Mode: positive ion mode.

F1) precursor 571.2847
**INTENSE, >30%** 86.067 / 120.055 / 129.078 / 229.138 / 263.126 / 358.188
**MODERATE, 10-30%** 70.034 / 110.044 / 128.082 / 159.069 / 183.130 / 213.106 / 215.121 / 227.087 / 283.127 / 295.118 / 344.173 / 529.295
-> Fragments with one fitting formula: 128.082 C5H10N3O+, 120.055 C6H6N3+. Eluted at 3.1 min.

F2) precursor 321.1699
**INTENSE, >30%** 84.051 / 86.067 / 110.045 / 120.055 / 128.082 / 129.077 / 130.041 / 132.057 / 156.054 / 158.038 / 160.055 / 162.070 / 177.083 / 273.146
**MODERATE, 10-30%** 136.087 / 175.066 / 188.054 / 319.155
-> Fragments with one fitting formula: 128.082 C5H10N3O+, 120.055 C6H6N3+. Eluted at 3.1 min.

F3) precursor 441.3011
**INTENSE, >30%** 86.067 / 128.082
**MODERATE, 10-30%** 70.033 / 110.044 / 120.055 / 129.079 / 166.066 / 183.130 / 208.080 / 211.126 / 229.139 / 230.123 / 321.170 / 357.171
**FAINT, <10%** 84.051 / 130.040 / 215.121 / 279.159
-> Fragments with one fitting formula: 130.040 C7H4N3+, 120.055 C6H6N3+. Eluted at 3.1 min.

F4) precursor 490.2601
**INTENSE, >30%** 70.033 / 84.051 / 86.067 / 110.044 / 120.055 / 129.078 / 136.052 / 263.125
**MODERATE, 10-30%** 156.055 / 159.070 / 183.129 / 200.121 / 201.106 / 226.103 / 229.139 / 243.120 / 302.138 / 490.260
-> Fragments with one fitting formula: 120.055 C6H6N3+. Eluted at 3.1 min.

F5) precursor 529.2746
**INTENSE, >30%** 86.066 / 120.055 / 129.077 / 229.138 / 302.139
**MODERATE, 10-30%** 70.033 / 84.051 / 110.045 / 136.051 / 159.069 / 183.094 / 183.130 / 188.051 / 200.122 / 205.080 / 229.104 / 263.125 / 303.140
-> Fragments with one fitting formula: 120.055 C6H6N3+. Eluted at 3.1 min.

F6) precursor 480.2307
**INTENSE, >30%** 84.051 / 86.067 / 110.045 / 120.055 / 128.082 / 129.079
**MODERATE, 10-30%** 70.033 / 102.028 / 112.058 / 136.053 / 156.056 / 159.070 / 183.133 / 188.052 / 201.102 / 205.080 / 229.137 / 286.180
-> Fragments with one fitting formula: 120.055 C6H6N3+. Eluted at 3.2 min.

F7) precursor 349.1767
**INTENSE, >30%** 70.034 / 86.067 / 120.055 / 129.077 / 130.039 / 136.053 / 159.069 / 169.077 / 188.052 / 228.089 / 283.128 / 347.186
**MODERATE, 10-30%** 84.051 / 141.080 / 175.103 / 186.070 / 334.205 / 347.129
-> Fragments with one fitting formula: 130.039 C7H4N3+, 120.055 C6H6N3+. Eluted at 3.2 min.

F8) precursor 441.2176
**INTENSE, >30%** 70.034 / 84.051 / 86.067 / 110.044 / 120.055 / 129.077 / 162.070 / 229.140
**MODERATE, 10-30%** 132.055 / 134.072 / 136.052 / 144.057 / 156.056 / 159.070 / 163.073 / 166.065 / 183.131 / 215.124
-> Fragments with one fitting formula: 132.055 C7H6N3+, 120.055 C6H6N3+. Eluted at 3.2 min.

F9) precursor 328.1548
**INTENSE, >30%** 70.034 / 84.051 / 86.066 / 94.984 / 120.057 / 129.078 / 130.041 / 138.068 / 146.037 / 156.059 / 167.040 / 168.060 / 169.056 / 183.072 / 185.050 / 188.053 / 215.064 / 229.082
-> Best ion formula, uncertain: C19H22NO4+. Much of the strong signal is not assigned to this ion. Eluted at 3.2 min.

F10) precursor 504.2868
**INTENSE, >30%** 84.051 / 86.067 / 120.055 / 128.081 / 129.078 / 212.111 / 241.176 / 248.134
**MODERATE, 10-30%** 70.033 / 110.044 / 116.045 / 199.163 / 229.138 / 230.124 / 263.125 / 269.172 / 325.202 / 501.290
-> Fragments with one fitting formula: 128.081 C5H10N3O+, 120.055 C6H6N3+. Eluted at 3.2 min.

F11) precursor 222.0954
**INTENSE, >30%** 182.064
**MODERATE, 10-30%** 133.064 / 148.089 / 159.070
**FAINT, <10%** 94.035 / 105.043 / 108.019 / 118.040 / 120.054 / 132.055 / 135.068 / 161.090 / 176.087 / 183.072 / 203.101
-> Ranked ion formulas (unconfirmed): C12H16NOS+ 0.23. Eluted at 3.3 min.

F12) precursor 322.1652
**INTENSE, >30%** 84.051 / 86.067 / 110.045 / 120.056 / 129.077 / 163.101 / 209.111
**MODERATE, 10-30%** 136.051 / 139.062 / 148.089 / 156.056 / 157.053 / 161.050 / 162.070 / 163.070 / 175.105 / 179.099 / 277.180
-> No confident match or formula. Eluted at 3.3 min.

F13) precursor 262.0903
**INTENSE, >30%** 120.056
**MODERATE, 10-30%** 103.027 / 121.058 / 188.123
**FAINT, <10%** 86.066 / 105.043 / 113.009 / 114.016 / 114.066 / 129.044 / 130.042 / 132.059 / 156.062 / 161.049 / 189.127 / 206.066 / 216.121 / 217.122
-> Best ion formula, uncertain: C12H10F2N5+. Eluted at 3.3 min.
Fragment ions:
  120.056 C6H6N3+
  129.044 C8H5N2+
  156.062 C8H8F2N+

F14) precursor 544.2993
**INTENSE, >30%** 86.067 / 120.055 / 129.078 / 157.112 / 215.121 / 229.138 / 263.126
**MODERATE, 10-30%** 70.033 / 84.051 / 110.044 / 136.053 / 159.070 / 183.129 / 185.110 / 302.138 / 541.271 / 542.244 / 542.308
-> Fragments with one fitting formula: 120.055 C6H6N3+. Eluted at 3.4 min.

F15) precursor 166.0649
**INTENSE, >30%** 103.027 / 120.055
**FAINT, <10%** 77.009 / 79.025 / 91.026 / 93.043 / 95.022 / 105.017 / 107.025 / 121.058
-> No annotation. Eluted at 3.4 min.

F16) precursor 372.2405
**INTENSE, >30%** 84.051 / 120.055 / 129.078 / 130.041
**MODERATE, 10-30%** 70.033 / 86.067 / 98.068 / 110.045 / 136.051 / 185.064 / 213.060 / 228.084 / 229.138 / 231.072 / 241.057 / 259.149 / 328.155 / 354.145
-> Fragments with one fitting formula: 120.055 C6H6N3+. Eluted at 3.4 min.

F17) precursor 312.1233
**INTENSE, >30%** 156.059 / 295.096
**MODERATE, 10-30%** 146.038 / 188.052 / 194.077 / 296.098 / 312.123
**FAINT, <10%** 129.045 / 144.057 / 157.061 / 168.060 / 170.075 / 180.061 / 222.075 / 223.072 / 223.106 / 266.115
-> Ranked ion formulas (unconfirmed): C10H22N3O6S+ 0.84. Top candidate: [M+H]+ of C10H21N3O6S. If C10H22N3O6S+: fragment formulas: 295.096 C10H19N2O6S+, 194.077 C5H12N3O5+, 180.061 C4H10N3O5+, 170.075 C7H12N3S+, 168.060 C7H10N3S+, 156.059 C6H10N3S+, 146.038 C4H8N3OS+, 129.045 C8H5N2+. Neutral losses: NH3 to 295.096. Eluted at 3.4 min.

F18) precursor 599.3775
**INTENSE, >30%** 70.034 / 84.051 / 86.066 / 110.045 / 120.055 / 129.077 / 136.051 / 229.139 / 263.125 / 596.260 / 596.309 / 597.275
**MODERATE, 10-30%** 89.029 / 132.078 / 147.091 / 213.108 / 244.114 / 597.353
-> Fragments with one fitting formula: 147.091 C9H11N2+, 120.055 C6H6N3+. Eluted at 3.4 min.

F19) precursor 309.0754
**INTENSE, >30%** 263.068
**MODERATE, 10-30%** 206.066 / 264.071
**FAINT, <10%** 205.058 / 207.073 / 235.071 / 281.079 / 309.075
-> Best ion formula, uncertain: C18H13O5+. This scan alone may not settle the call. Eluted at 3.5 min.

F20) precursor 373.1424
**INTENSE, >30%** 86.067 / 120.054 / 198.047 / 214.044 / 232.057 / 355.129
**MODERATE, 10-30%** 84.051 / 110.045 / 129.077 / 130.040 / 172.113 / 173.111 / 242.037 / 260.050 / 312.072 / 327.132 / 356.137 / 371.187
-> No annotation. Eluted at 3.5 min.

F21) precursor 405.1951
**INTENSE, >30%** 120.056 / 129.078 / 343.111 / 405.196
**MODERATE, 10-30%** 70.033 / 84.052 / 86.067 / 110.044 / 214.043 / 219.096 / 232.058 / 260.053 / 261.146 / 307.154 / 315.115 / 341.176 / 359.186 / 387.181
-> Ranked ion formulas (unconfirmed): C20H26FN4O4+ 0.50. Top candidate: [M+H]+ of C20H25FN4O4. If C20H26FN4O4+: fragments: 387.181 C20H24FN4O3+, 359.186 C19H24FN4O2+, 341.176 C19H22FN4O+, 315.115 C17H16FN2O3+, 307.154 C18H19N4O+, 120.056 C6H6N3+, 110.044 C2H8NO4+. Eluted at 3.5 min.

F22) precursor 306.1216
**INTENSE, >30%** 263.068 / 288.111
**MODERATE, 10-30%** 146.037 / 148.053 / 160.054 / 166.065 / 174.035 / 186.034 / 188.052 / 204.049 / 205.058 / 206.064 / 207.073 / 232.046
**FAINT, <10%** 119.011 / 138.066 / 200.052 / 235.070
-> Ranked ion formulas (unconfirmed): C11H21N3O5P+ 0.42. Neutral losses: H2O to 288.111. Eluted at 3.5 min.

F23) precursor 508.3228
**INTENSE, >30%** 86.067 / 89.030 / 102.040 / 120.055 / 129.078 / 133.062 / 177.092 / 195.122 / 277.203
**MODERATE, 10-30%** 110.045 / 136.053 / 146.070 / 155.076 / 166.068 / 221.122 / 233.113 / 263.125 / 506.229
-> Fragments with one fitting formula: 120.055 C6H6N3+. Eluted at 3.5 min.

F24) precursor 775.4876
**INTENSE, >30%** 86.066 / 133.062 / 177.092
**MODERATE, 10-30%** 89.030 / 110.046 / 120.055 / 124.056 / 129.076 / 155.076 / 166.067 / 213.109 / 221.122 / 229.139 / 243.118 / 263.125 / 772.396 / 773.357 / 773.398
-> Fragments with one fitting formula: 120.055 C6H6N3+. Eluted at 3.5 min.

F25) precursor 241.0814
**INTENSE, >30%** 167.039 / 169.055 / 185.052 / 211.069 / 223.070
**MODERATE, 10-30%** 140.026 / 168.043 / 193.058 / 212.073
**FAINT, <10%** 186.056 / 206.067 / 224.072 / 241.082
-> Neutral losses: H2O to 223.070, CH2O to 211.069. Eluted at 3.6 min.

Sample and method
Instrument: impact HD
Method: C18 reversed phase, positive ESI, Q-TOF (impact HD)
Run type: medium control
Extract: 50% methanol in water
Medium: ISP2 agar
Project: Amycolatopsis sp AA4 - small dataset
